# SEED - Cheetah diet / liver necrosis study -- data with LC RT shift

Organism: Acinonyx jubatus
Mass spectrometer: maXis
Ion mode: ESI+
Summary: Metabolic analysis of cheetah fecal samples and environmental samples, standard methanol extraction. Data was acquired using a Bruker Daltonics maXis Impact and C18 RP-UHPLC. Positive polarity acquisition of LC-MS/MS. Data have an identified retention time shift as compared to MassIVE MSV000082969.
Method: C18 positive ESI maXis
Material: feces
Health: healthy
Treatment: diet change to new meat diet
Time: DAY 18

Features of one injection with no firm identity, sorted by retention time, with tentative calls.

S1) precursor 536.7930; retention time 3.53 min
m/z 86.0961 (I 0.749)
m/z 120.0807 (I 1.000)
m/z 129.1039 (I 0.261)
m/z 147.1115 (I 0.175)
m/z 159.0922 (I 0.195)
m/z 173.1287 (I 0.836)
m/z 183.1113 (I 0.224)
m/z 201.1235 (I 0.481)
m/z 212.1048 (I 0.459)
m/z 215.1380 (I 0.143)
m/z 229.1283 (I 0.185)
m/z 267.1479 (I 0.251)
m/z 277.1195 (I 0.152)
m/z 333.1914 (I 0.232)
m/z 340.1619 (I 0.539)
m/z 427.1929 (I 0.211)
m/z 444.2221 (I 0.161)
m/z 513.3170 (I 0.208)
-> Low-mass fragments fit 173.1287 C8H17N2O2+, 159.0922 C10H11N2+, 120.0807 C8H10N+, 86.0961 C5H12N+.

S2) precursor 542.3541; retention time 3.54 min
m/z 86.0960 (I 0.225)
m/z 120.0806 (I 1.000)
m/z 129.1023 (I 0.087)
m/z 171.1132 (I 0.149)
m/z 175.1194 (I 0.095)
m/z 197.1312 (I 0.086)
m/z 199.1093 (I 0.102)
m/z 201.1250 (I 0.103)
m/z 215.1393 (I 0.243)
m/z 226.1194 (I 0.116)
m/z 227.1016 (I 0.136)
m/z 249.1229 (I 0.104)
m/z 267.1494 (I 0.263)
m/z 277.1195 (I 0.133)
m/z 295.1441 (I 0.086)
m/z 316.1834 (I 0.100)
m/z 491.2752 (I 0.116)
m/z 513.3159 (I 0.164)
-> Tentative composition C26H48N5O7+. This spectrum alone may not be enough to confirm it.
Assigned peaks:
- 86.0960 C5H12N+
- 120.0806 C8H10N+
- 129.1023 C6H13N2O+
- 171.1132 C8H15N2O2+
- 175.1194 C6H15N4O2+
- 215.1393 C10H19N2O3+
- 226.1194 C10H16N3O3+
- 227.1016 C8H13N5O3+•
- 249.1229 C13H17N2O3+
- 267.1494 C17H19N2O+
- 277.1195 C14H17N2O4+
- 295.1441 C18H19N2O2+
- 316.1834 C9H26N5O7+
- 513.3159 C24H43N5O7+•

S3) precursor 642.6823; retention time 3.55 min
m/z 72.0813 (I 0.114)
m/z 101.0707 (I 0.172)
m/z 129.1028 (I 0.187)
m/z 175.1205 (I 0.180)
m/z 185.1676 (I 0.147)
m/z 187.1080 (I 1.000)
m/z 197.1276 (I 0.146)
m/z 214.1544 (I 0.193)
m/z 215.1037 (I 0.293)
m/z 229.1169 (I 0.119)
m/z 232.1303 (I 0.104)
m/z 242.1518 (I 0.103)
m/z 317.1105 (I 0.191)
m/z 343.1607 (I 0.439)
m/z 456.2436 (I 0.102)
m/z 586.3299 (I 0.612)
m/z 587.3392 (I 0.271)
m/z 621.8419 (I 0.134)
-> Low-mass fragments fit 129.1028 C6H13N2O+, 101.0707 C4H9N2O+, 72.0813 C4H10N+.

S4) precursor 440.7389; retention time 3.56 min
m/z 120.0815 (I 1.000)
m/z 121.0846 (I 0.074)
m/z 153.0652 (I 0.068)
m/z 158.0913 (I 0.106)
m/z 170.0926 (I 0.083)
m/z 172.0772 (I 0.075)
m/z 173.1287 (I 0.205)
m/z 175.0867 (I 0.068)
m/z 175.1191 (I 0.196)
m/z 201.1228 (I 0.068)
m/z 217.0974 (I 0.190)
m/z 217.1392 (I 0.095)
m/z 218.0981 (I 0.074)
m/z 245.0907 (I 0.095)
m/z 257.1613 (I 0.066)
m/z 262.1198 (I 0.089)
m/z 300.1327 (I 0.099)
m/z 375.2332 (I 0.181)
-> Low-mass fragments fit 173.1287 C8H17N2O2+, 170.0926 C7H12N3O2+, 120.0815 C8H10N+.

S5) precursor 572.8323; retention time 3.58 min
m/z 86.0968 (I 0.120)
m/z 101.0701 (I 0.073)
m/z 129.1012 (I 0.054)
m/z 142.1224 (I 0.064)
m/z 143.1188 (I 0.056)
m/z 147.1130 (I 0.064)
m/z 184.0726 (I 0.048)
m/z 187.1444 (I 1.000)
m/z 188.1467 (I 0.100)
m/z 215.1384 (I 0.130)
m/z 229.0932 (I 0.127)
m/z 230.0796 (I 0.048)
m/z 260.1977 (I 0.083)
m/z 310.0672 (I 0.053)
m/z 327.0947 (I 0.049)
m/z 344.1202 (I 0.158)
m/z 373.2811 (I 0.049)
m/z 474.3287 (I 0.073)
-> Low-mass fragments fit 147.1130 C6H15N2O2+, 86.0968 C5H12N+.

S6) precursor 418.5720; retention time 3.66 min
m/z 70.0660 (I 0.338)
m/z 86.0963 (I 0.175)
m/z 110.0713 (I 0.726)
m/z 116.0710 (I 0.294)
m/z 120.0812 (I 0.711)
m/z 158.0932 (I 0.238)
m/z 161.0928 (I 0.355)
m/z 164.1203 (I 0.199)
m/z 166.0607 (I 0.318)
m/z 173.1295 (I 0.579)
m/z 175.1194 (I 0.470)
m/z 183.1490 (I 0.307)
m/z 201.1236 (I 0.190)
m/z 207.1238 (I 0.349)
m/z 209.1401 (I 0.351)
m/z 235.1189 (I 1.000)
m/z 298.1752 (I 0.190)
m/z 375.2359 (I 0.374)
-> Low-mass fragments fit 166.0607 C7H8N3O2+, 161.0928 C6H13N2O3+, 120.0812 C8H10N+, 116.0710 C5H10NO2+, 110.0713 C5H8N3+, 86.0963 C5H12N+.

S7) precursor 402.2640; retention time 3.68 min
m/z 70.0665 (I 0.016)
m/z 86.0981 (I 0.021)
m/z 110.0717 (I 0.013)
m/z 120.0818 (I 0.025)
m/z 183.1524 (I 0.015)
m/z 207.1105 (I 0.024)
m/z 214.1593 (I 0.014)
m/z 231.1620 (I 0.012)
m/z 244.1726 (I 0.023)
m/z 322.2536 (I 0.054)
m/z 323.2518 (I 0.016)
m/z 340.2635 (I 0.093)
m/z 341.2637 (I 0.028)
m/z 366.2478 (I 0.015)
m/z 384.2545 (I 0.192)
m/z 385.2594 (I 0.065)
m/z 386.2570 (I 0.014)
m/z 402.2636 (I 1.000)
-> Tentative composition C24H36NO4+. This scan alone may not settle the call.
Assigned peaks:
- 120.0818 C8H10N+
- 214.1593 C15H20N+
- 322.2536 C23H32N+ loss of CH4O4
- 340.2635 C23H34NO+ loss of CH2O3
- 384.2545 C24H34NO3+ loss of H2O
- 402.2636 C24H36NO4+ precursor
Ranked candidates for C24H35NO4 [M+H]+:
- Aspochalasin D, CC1=CC2C=C(C)C(C)C3C(CC(C)C)N=C(O)C23C(=O)C=CC(O)C(O)CC1 (0.14)
- CC(=CC1C=C(C)C(C)C2C(CC(C)C)NC(=O)C12C(=O)CCC=O)CCC=O (0.03)
- other (0.83)

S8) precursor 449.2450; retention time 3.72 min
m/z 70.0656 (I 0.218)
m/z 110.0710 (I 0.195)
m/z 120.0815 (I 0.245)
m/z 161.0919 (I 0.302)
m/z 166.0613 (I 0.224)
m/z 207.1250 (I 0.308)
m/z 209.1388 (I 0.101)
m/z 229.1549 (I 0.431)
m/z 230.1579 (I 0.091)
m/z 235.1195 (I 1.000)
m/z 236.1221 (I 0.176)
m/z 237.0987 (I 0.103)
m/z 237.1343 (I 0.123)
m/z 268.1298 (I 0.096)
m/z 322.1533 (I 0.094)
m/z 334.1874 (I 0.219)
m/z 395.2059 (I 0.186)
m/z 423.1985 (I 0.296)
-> Probably not a sample metabolite as such: magnesium adduct ion, MgC17H37N4O8+.

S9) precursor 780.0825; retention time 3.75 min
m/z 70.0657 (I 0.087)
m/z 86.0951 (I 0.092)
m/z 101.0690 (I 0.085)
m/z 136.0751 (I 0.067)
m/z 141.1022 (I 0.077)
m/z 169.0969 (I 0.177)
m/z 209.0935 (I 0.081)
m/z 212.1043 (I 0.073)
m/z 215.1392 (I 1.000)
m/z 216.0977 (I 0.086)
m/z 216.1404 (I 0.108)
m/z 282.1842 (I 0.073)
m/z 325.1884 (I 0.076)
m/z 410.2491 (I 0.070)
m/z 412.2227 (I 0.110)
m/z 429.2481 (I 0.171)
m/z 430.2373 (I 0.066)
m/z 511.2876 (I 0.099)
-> Low-mass fragments fit 141.1022 C7H13N2O+, 70.0657 C4H8N+.

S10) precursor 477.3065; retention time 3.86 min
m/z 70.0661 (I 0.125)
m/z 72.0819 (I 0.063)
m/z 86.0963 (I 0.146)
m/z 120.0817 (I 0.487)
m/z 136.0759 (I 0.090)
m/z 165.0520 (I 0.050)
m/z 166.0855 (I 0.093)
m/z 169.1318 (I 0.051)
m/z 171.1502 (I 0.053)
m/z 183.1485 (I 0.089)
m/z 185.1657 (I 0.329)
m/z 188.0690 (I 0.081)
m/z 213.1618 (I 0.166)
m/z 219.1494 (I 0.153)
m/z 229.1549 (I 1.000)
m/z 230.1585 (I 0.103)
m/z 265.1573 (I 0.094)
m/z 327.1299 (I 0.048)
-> Low-mass fragments fit 136.0759 C8H10NO+, 86.0963 C5H12N+.

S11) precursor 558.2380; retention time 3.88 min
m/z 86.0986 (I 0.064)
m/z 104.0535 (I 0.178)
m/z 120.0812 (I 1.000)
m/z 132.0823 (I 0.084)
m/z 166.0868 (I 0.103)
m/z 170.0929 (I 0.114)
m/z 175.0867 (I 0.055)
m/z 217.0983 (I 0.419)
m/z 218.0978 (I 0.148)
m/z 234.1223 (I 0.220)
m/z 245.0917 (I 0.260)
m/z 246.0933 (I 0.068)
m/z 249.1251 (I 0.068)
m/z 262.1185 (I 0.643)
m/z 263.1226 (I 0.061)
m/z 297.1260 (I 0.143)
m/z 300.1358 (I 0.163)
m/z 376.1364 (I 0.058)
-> Likely CSCCC(NC(=O)C(CC(N)=O)NC(=O)C(N)Cc1ccccc1)C(=O)NC(Cc1ccccc1)C(=O)O or a close isomer (C27H35N5O6S, [M+H]+).
Assigned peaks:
- 104.0535 C4H10NS+
- 120.0812 C8H10N+
- 166.0868 C9H12NO2+
- 170.0929 C7H12N3O2+
- 175.0867 C10H11N2O+
- 217.0983 C12H13N2O2+
- 262.1185 C13H16N3O3+
- 376.1364 C23H22NO2S+
Ranked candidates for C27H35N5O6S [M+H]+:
- CSCCC(NC(=O)C(CC(N)=O)NC(=O)C(N)Cc1ccccc1)C(=O)NC(Cc1ccccc1)C(=O)O (0.74)
- other (0.26)

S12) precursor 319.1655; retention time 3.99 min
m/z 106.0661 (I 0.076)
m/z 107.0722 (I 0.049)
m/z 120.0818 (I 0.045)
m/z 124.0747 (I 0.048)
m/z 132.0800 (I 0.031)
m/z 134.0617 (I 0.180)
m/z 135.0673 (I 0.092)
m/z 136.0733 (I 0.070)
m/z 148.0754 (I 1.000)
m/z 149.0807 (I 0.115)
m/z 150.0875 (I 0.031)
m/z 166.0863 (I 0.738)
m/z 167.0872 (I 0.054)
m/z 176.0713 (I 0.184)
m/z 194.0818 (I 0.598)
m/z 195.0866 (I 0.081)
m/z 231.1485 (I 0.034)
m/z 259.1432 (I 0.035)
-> Likely formula C17H22N2O4 ([M+H]+, ion C17H23N2O4+).
Assigned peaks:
- 106.0661 C7H8N+
- 120.0818 C8H10N+
- 148.0754 C9H10NO+
- 166.0863 C9H12NO2+
- 176.0713 C10H10NO2+
- 194.0818 C10H12NO3+

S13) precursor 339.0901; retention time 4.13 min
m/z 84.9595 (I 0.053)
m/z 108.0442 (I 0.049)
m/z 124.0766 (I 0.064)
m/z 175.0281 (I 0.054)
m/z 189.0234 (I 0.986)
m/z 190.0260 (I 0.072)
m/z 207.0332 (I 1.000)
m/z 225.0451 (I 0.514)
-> Likely siloxane background ion.

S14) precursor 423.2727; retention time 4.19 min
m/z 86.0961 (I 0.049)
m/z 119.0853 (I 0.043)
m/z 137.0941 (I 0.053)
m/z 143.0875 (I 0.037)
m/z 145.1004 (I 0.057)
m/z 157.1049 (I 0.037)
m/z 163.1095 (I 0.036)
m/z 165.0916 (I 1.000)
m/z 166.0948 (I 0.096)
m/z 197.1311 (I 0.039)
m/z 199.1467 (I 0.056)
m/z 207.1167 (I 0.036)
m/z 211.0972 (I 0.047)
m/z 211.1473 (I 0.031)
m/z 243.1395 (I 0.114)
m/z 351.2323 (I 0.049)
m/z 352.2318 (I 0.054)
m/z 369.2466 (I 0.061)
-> Tentative composition C24H39O6+. This scan alone may not settle the call.
Assigned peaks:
- 119.0853 C9H11+
- 145.1004 C11H13+
- 165.0916 C10H13O2+
- 211.0972 C11H15O4+
- 351.2323 C24H31O2+ loss of H8O4

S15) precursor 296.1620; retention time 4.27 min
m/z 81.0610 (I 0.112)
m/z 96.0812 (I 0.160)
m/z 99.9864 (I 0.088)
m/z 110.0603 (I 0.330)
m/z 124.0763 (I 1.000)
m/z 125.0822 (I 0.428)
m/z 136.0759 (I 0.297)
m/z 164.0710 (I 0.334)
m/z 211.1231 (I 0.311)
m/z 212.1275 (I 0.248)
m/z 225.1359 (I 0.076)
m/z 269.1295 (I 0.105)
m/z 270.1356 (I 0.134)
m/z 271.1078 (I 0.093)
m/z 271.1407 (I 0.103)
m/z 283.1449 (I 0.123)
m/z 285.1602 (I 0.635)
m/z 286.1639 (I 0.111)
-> Low-mass fragments fit 136.0759 C8H10NO+, 124.0763 C7H10NO+, 110.0603 C6H8NO+, 96.0812 C6H10N+.

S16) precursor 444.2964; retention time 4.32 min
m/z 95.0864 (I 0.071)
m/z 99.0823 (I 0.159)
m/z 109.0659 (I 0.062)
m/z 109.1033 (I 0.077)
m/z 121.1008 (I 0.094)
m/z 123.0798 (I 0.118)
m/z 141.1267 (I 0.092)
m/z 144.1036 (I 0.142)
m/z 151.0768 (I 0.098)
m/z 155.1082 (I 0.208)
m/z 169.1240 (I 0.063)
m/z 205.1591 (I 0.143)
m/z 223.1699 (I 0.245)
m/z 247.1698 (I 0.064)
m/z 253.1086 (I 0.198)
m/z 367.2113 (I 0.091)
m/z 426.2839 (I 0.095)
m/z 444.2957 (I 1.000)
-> Tentative composition C23H42NO7+. This scan alone may not settle the call.

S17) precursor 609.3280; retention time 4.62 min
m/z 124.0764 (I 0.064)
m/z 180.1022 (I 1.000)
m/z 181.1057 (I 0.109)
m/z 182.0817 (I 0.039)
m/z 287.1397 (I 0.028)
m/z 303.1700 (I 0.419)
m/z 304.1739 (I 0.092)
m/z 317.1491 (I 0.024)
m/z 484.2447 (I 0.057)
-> Likely formula C33H44N4O7 ([M+H]+, ion C33H45N4O7+). Likely class: Tetrapyrroles and derivatives.
Assigned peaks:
- 124.0764 C7H10NO+
- 180.1022 C10H14NO2+
- 303.1700 C17H23N2O3+
- 484.2447 C26H34N3O6+
Ranked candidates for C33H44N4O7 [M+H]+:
- CCC1=C(C)C(Cc2[nH]c(Cc3[nH]c(CC4NC(=O)C(C)=C4CCO)c(C)c3CCC(=O)O)c(CCC(=O)O)c2C)NC1=O (0.30)
- CC=C1C(=O)NC(Cc2[nH]c(Cc3[nH]c(=CC4NC(=O)C(C)C4CC)c(=CO)c3CCC(=O)O)c(CCC(=O)O)c2C)C1C (0.04)
- CCC1C(=O)NC(Cc2[nH]c(Cc3[nH]c(C=C4NC(=O)C(C)C4CC)c(C)c3CCC(=O)O)c(CCC(=O)O)c2C)C1=CO (0.04)
- other (0.62)

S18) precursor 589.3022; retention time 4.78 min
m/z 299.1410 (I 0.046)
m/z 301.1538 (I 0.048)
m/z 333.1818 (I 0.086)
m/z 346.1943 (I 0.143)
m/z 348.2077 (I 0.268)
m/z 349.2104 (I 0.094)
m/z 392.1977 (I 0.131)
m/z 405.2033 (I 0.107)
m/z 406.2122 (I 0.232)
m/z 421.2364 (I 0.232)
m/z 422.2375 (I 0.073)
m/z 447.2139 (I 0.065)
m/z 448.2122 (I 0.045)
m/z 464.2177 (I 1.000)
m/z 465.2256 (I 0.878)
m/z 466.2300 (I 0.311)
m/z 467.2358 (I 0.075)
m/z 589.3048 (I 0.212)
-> Likely formula C33H40N4O6 ([M+H]+, ion C33H41N4O6+).
Assigned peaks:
- 301.1538 C17H21N2O3+
- 333.1818 C18H25N2O4+
- 346.1943 C24H26O2+•
- 348.2077 C22H26N3O+
- 392.1977 C23H26N3O3+
- 405.2033 C21H29N2O6+
- 406.2122 C24H28N3O3+
- 448.2122 C27H30NO5+
- 464.2177 C26H30N3O5+
- 465.2256 C26H31N3O5+•
- 589.3048 C33H41N4O6+ precursor
Ranked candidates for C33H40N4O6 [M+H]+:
- CC=C1C(=CC2=NC(=Cc3[nH]c(CC4NC(=O)C(CC)=C4C)c(C)c3CCC(=O)O)C(CCC(=O)O)=C2C)NC(=O)C1C (in silico) (0.13)
- other (0.87)

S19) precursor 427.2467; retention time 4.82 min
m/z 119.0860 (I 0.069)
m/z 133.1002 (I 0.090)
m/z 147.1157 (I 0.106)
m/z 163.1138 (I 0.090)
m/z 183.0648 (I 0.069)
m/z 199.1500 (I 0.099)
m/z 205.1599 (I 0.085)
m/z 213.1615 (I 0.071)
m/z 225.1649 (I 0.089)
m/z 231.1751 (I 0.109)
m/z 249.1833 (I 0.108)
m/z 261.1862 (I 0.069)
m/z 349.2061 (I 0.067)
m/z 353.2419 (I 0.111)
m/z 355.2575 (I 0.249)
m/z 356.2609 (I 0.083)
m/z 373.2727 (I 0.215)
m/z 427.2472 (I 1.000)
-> The ion is C24H36NaO5+. This scan alone may not settle the call.

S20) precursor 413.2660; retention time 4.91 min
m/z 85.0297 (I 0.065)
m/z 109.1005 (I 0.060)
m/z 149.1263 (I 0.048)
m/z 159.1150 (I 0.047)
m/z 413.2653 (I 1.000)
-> Tentative composition C24H38NaO4+. Another ion of the same compound would help confirm this.

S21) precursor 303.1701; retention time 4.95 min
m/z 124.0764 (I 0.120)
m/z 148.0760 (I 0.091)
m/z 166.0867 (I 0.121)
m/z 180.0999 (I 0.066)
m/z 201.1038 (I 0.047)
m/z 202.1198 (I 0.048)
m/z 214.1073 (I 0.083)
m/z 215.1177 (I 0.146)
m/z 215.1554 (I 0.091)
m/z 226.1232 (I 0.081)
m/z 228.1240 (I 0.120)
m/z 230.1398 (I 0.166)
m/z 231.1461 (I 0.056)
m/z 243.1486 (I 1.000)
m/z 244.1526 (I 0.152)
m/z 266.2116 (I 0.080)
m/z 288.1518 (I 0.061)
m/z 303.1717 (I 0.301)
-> Likely formula C17H22N2O3 ([M+H]+, ion C17H23N2O3+). This scan alone may not settle the call.
Assigned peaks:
- 124.0764 C7H10NO+
- 148.0760 C9H10NO+
- 166.0867 C9H12NO2+
- 215.1177 C13H15N2O+ loss of C4H8O2
- 215.1554 C14H19N2+ loss of C3H4O3
- 226.1232 C15H16NO+ loss of C2H7NO2
- 243.1486 C15H19N2O+ loss of C2H4O2
- 303.1717 C17H23N2O3+ precursor

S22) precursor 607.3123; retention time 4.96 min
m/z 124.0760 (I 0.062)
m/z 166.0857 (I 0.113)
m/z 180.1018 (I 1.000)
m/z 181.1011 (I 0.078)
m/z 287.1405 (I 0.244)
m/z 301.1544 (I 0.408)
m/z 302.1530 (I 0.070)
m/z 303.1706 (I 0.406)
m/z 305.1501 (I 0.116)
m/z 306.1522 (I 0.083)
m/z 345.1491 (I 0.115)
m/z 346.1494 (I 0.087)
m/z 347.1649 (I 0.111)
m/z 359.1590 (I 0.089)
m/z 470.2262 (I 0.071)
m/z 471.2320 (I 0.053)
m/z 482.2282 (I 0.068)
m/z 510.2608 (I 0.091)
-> Tentative composition C33H43N4O7+.
Assigned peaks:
- 124.0760 C7H10NO+
- 166.0857 C9H12NO2+
- 180.1018 C10H14NO2+
- 181.1011 C14H13+
- 287.1405 C16H19N2O3+
- 301.1544 C17H21N2O3+
- 303.1706 C17H23N2O3+
- 305.1501 C16H21N2O4+
- 345.1491 C23H21O3+
- 347.1649 C23H23O3+
- 482.2282 C26H32N3O6+
- 510.2608 C28H36N3O6+ loss of C5H7NO

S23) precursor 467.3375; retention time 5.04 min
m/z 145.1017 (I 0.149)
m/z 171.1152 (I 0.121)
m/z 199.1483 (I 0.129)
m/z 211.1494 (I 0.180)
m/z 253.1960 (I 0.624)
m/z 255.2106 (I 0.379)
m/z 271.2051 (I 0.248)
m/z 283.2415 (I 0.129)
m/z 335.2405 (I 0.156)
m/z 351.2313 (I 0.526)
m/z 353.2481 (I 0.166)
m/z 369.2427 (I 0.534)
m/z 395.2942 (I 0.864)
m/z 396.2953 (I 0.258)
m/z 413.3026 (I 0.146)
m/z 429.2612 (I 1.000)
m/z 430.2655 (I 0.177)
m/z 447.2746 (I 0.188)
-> Likely formula C27H46O6 ([M+H]+, ion C27H47O6+).
Assigned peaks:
- 145.1017 C11H13+
- 199.1483 C15H19+
- 211.1494 C16H19+
- 253.1960 C19H25+
- 255.2106 C19H27+
- 351.2313 C24H31O2+
- 353.2481 C24H33O2+
- 369.2427 C24H33O3+ loss of C3H14O3
- 395.2942 C27H39O2+ loss of H8O4
Ranked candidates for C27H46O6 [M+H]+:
- CC(CCC(O)C(C)C1CCC2C3C(O)CC4CC(O)CCC4(C)C3CC(O)C12C)C(=O)O (0.08)
- CC(CC(O)CC(C)C1CCC2C3C(O)CC4CC(O)CCC4(C)C3CC(O)C12C)C(=O)O (0.07)
- CC(CCC(O)C(C)C1C(O)CC2C3C(O)CC4CC(O)CCC4(C)C3CCC21C)C(=O)O (0.06)
- CC(CCCC(C)C1CCC2C3C(O)CC4CC(O)CC(O)C4(C)C3CC(O)C12C)C(=O)O (0.05)
- other (0.74)

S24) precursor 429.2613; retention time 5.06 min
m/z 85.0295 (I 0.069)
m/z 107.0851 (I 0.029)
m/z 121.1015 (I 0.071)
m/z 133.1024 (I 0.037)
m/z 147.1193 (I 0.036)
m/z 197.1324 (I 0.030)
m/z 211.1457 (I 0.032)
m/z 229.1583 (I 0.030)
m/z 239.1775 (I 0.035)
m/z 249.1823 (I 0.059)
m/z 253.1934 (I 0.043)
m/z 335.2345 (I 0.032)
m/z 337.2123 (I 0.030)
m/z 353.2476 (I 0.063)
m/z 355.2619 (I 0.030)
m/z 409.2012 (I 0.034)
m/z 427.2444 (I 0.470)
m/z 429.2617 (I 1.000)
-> Likely formula C24H38O5 ([M+Na]+, ion C24H38NaO5+).

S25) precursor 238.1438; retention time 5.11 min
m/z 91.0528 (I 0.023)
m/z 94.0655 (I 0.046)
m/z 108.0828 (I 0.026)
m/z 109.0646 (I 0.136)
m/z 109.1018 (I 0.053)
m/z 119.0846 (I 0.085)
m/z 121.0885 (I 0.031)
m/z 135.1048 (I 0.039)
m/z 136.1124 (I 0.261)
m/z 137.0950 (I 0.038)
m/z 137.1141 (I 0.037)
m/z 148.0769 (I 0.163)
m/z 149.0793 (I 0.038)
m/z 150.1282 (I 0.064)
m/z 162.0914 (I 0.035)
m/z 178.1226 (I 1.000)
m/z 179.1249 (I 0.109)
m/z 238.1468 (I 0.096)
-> Likely formula C13H19NO3 ([M+H]+, ion C13H20NO3+).
Assigned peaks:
- 94.0655 C6H8N+
- 109.0646 C7H9O+
- 109.1018 C8H13+
- 136.1124 C9H14N+
- 148.0769 C9H10NO+ loss of C4H10O2
- 150.1282 C10H16N+ loss of C3H4O3
- 178.1226 C11H16NO+ loss of C2H4O2
- 238.1468 C13H20NO3+ precursor
